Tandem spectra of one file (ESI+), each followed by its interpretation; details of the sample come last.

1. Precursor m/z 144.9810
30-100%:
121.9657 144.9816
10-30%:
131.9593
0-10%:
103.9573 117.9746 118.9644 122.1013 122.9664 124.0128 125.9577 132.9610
Reads as inorganic or metal-containing ion. (p = 0.80). It comes off at 10.2 min.

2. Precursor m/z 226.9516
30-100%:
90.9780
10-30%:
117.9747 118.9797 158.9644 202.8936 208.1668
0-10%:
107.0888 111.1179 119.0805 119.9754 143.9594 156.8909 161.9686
Likely salt cluster ion: C3H3O6Na4+. A better scan would help confirm this. (p = 0.95). It comes off at 10.2 min.

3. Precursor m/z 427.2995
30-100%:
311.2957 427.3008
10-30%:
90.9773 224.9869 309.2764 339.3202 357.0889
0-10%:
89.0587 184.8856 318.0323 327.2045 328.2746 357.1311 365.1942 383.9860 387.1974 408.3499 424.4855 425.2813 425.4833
Best ion formula, uncertain: C23H43N2O3S+. A better scan would help confirm this. It comes off at 10.2 min.

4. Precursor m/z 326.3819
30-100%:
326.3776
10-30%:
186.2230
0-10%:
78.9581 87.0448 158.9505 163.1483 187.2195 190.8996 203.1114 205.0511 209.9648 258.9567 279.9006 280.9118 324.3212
Small ions: 87.0448 C4H7O2+. It comes off at 10.2 min.

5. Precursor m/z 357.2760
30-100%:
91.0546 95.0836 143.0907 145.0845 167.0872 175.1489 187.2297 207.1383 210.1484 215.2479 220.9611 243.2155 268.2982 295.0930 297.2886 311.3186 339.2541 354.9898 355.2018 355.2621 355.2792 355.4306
Best ion formula, uncertain: C24H37O2+. A better scan would help confirm this. It comes off at 10.3 min.

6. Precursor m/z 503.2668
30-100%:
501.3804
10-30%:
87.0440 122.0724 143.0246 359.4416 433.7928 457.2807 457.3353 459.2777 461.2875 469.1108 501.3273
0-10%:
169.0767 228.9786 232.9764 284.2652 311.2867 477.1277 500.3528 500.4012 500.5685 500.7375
Neutral losses: CO2 to 459.2777. Small ions: 87.0440 C4H7O2+. It comes off at 10.3 min.

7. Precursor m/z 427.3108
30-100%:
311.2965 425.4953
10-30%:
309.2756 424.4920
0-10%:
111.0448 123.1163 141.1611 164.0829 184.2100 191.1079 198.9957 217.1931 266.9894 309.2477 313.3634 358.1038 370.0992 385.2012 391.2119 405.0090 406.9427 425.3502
Small ions: 123.1163 C9H15+, 111.0448 C6H7O2+. It comes off at 10.3 min.

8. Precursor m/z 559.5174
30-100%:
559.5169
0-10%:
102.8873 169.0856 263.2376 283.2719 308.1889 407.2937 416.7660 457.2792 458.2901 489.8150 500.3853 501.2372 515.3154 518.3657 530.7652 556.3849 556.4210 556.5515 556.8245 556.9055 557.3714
Best ion formula, uncertain: C34H68N2NaO2+. Another ion of the same compound would help confirm this. It comes off at 10.4 min.

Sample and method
Species: Homo sapiens
Acquired on: maXis
Study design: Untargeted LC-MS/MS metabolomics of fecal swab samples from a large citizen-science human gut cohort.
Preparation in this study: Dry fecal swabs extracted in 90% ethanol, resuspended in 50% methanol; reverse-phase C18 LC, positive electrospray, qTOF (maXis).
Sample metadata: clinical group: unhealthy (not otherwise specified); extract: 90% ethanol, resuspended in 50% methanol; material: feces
Data set: AmericanGut3K dataset
Keywords: Fecal
